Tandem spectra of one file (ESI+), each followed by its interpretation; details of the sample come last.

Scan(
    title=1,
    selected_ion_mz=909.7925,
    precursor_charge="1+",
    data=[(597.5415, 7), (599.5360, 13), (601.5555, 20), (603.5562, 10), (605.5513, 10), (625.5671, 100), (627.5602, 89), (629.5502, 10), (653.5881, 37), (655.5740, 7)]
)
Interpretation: Ion formula C57H106NaO6+; adduct and structure open. A better scan would help confirm this. Eluted at 28.9 min.
Peak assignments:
601.5555 C38H74NaO3+
605.5513 C37H74NaO4+
627.5602 C38H75O6+
629.5502 C39H74NaO4+
653.5881 C42H78NaO3+

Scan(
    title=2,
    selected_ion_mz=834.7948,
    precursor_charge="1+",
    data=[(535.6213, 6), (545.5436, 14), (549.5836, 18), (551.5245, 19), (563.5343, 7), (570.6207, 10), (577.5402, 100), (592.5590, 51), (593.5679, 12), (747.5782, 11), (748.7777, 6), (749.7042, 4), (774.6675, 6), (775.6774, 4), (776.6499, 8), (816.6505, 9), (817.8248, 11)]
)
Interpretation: Ion formula probably C53H104NO5+. A better scan would help confirm this. Eluted at 28.9 min.

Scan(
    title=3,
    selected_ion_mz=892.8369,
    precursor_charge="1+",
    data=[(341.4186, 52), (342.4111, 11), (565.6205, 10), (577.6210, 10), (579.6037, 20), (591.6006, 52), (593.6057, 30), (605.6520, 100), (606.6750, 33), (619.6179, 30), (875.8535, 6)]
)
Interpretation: Ion formula probably C56H110NO6+. Eluted at 28.9 min.

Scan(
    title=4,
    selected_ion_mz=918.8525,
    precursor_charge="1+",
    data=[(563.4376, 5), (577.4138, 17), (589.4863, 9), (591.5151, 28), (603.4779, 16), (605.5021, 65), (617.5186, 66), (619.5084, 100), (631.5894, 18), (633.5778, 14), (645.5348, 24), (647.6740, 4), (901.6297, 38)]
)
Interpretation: Ion formula probably C58H112NO6+. Some main peaks are unassigned, so the spectrum may be mixed. Eluted at 28.9 min.

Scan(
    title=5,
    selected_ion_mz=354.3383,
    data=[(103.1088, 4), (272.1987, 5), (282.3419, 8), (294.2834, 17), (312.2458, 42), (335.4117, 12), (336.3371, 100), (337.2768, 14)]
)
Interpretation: Ion formula C22H44NO2+; adduct and structure open. A better scan would help confirm this. Some main peaks are unassigned, so the spectrum may be mixed. Eluted at 28.9 min.

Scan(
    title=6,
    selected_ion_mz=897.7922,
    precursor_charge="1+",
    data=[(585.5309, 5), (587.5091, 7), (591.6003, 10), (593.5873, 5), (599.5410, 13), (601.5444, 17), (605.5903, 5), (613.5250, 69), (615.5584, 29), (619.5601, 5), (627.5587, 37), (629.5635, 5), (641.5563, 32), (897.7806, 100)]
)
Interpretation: Ion formula probably C56H106NaO6+. Another ion of the same compound would help confirm this. Eluted at 29.0 min.

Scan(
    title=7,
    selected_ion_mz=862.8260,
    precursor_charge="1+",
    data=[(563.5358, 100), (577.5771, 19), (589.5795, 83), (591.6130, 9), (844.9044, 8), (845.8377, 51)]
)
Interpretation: Ion formula probably C55H108NO5+. A better scan would help confirm this. Eluted at 29.0 min.

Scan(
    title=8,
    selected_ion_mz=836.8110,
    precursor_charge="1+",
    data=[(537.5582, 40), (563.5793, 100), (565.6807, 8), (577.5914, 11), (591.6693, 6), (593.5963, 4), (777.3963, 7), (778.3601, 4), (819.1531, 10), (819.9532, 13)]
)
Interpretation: Ion formula probably C53H106NO5+. Eluted at 29.0 min.
Peak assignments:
563.5793 C38H75O2+

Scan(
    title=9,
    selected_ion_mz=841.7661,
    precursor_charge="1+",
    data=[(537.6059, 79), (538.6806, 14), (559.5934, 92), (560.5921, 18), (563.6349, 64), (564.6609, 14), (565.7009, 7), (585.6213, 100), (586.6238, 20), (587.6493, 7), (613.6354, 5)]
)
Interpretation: Ion formula probably C53H102NaO5+. Another ion of the same compound would help confirm this. Eluted at 29.0 min.

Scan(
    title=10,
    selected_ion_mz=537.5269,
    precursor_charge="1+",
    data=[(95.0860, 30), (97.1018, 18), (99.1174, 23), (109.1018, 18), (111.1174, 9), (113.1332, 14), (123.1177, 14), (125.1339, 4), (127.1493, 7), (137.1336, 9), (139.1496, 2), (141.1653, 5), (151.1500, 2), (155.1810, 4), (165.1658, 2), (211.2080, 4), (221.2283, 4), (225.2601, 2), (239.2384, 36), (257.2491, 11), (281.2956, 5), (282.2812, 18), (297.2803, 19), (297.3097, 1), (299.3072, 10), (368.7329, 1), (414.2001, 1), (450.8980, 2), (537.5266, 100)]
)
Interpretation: Ranked ion formulas (unconfirmed): C35H69O3+ 0.79. If right, neutral C35H68O3, [M+H]+. Assuming C35H69O3+: fragments: 297.2803 C19H37O2+, 257.2491 C16H33O2+, 239.2384 C16H31O+, 221.2283 C16H29+, 155.1810 C11H23+, 151.1500 C11H19+, 141.1653 C10H21+, 139.1496 C10H19+, 137.1336 C10H17+, 127.1493 C9H19+, 125.1339 C9H17+, 123.1177 C9H15+, 113.1332 C8H17+, 111.1174 C8H15+, 109.1018 C8H13+, 99.1174 C7H15+, 97.1018 C7H13+, 95.0860 C7H11+. Eluted at 29.0 min.

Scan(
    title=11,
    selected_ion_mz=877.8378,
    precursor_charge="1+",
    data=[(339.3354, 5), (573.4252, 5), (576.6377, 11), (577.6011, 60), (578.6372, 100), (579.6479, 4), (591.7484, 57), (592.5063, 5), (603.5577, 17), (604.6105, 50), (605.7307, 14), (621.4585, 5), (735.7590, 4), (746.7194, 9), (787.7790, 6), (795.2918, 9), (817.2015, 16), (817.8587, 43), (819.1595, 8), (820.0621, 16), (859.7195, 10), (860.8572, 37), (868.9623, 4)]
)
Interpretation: Ion formula probably C55H109N2O5+. Another ion of the same compound would help confirm this. Eluted at 29.0 min.

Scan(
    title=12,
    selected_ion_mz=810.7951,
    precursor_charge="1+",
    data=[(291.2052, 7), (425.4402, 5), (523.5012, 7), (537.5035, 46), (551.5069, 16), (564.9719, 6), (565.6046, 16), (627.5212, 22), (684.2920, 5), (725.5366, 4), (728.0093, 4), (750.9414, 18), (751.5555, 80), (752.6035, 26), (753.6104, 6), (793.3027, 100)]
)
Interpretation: Ion formula probably C51H104NO5+. Some main peaks are unassigned, so the spectrum may be mixed. Eluted at 29.1 min.

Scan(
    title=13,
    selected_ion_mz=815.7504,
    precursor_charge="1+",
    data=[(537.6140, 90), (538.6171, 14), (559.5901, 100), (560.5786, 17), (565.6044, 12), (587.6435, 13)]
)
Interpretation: Ion formula probably C51H100NaO5+. Another ion of the same compound would help confirm this. Eluted at 29.1 min.

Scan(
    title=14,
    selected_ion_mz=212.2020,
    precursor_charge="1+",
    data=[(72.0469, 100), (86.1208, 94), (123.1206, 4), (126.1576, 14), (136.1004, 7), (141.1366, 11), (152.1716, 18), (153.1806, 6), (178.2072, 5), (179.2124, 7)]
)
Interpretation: Ion formula probably C13H26NO+. Some main peaks are unassigned, so the spectrum may be mixed. Eluted at 29.1 min.

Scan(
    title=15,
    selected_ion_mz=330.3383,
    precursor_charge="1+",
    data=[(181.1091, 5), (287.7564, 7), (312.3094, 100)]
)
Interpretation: Ion formula probably C20H44NO2+. Some main peaks are unassigned, so the spectrum may be mixed. Eluted at 29.1 min.

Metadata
Source: Homo sapiens
Mass spectrometer: LTQ Orbitrap Velos
Treatment: viral protein E plasmid
Time: 48 h
Strain: HEK293T
Material: cells
Project: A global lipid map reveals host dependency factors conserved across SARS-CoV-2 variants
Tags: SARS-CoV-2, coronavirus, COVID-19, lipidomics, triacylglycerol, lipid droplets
